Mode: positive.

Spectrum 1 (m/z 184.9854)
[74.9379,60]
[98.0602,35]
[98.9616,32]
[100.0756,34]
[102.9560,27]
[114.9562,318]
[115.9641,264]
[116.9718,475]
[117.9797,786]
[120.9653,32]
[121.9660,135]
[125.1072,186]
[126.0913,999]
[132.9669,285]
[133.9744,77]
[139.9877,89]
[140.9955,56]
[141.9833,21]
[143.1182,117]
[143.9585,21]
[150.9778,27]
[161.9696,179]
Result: Likely inorganic or metal-containing ion. Retention time: 9.5 min.

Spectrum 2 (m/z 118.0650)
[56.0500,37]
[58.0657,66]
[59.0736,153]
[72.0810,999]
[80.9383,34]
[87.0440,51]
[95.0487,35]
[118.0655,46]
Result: Ion formula C8H8N+; adduct and structure open. This scan alone may not settle the call. Retention time: 9.9 min.

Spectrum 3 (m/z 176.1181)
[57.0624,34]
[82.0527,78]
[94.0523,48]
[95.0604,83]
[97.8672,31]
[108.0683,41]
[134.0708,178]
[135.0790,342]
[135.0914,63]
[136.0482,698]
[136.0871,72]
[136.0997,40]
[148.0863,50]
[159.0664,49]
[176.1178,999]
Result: Best ion formula, uncertain: C10H14N3+. Retention time: 9.6 min.
Annotated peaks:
  m/z 95.0604 C5H7N2+ loss of C5H7N
  m/z 134.0708 C7H8N3+ loss of C3H6
  m/z 135.0790 C7H9N3+•
  m/z 135.0914 C8H11N2+ loss of C2H3N
  m/z 136.0871 C7H10N3+ loss of C3H4
  m/z 148.0863 C8H10N3+ loss of C2H4
  m/z 176.1178 C10H14N3+ (precursor)

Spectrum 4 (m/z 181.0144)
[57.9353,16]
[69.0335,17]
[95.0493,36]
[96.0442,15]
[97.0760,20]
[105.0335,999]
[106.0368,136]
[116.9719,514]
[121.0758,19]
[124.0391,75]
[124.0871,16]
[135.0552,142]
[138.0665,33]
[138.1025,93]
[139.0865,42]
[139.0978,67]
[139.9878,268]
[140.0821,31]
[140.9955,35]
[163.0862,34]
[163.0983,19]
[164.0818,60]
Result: Likely inorganic or metal-containing ion. This scan alone may not settle the call. Retention time: 9.4 min.

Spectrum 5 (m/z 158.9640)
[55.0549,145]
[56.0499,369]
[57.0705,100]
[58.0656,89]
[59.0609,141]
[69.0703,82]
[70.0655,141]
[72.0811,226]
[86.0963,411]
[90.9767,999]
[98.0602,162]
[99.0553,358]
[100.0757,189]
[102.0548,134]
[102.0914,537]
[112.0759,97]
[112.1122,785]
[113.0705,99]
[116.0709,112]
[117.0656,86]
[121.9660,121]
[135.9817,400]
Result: Likely inorganic or metal-containing ion. This scan alone may not settle the call. Retention time: 9.4 min.

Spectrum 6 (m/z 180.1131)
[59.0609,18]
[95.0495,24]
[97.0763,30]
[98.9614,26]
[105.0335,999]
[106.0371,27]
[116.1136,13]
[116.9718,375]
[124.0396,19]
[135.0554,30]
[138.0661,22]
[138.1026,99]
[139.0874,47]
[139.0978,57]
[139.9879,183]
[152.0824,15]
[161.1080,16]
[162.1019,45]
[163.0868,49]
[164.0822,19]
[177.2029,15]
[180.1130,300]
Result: Ion C9H14N3O+, likely [M+H]+ of C9H13N3O; structure open. Retention time: 9.5 min.
Annotated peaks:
  m/z 105.0335 C7H5O+ loss of C2H9N3
  m/z 138.1026 C7H12N3+ loss of C2H2O
  m/z 139.0874 C7H11N2O+ loss of C2H3N
  m/z 162.1019 C9H12N3+ loss of H2O
  m/z 163.0868 C9H11N2O+ loss of NH3
  m/z 180.1130 C9H14N3O+ (precursor)

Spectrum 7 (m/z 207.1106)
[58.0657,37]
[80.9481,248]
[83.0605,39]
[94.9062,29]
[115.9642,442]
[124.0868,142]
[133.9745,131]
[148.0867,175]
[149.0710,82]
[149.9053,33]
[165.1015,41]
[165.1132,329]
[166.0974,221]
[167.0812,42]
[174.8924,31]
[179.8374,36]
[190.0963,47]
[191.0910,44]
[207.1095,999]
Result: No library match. Formula: undetermined. Small ions: 166.0974 C8H12N3O+, 148.0867 C8H10N3+, 83.0605 C4H7N2+, 58.0657 C3H8N+. Retention time: 9.4 min.

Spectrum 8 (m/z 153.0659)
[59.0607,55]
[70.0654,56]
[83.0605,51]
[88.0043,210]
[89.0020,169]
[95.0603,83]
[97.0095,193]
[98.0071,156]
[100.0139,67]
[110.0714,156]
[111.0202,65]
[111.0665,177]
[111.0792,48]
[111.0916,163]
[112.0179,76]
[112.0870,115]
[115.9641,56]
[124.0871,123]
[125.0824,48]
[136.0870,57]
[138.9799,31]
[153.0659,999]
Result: Ion C7H9N2O2+, likely [M+H]+ of C7H8N2O2; structure open. Retention time: 9.6 min.

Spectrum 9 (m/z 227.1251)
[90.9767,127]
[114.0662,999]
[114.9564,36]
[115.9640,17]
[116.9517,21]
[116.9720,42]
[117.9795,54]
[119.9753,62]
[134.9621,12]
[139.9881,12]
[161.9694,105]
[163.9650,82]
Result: Likely inorganic or metal-containing ion. Retention time: 9.8 min.

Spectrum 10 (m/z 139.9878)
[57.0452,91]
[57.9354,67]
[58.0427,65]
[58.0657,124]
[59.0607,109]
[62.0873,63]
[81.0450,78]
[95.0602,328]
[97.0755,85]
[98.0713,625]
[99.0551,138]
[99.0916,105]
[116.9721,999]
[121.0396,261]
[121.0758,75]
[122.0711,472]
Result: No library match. Formula: undetermined. Retention time: 9.8 min.

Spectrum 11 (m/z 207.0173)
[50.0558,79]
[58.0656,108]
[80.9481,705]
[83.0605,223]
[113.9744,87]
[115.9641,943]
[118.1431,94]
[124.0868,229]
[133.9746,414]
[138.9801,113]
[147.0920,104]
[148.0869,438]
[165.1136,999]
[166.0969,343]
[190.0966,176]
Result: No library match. Formula: undetermined. Small ions: 83.0605 C4H7N2+, 58.0656 C3H8N+. Retention time: 9.5 min.

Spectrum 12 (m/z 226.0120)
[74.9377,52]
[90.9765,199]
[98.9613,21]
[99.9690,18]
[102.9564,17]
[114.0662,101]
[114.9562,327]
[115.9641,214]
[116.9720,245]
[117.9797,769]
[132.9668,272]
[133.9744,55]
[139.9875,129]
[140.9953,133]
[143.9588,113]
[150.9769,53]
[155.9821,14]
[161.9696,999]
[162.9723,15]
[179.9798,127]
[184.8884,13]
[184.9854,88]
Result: Likely inorganic or metal-containing ion. Retention time: 9.4 min.

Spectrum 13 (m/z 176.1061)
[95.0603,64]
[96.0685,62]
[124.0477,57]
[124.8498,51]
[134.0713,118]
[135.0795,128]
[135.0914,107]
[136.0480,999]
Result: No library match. Formula: undetermined. Small ions: 135.0914 C8H11N2+, 134.0713 C7H8N3+. Retention time: 9.6 min.

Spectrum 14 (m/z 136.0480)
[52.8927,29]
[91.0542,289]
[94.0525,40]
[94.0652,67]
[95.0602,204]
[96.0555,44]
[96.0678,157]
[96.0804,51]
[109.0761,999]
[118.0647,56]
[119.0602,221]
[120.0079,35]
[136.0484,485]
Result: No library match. Formula: undetermined. Retention time: 9.6 min.

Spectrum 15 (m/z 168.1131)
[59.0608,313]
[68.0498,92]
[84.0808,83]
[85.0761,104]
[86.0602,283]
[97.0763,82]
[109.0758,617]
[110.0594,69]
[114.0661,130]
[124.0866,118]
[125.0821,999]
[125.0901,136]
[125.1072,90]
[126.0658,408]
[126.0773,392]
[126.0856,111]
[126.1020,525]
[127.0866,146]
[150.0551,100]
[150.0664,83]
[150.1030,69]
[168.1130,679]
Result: Ion formula C8H14N3O+; adduct and structure open. Retention time: 9.6 min.
Annotated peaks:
  m/z 59.0608 C2H7N2+ loss of C6H7NO
  m/z 68.0498 C4H6N+ loss of C4H8N2O
  m/z 84.0808 C5H10N+ loss of C3H4N2O
  m/z 85.0761 C4H9N2+ loss of C4H5NO
  m/z 86.0602 C4H8NO+ loss of C4H6N2
  m/z 97.0763 C5H9N2+ loss of C3H5NO
  m/z 109.0758 C6H9N2+ loss of C2H5NO
  m/z 110.0594 C6H8NO+ loss of C2H6N2
  m/z 114.0661 C4H8N3O+ loss of C4H6
  m/z 124.0866 C6H10N3+ loss of C2H4O
  m/z 125.1072 C7H13N2+ loss of HNCO
  m/z 126.0658 C5H8N3O+ loss of C3H6
  m/z 126.1020 C6H12N3+ loss of C2H2O
  m/z 127.0866 C6H11N2O+ loss of C2H3N
  m/z 150.1030 C8H12N3+ loss of H2O
  m/z 168.1130 C8H14N3O+ (precursor)

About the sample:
Organism: Homo sapiens
Mass spectrometer: Q Exactive
Method: C18 RP-UHPLC, positive mode, Q Exactive
Material: urine
Dataset: IIN - Seed Urine Data
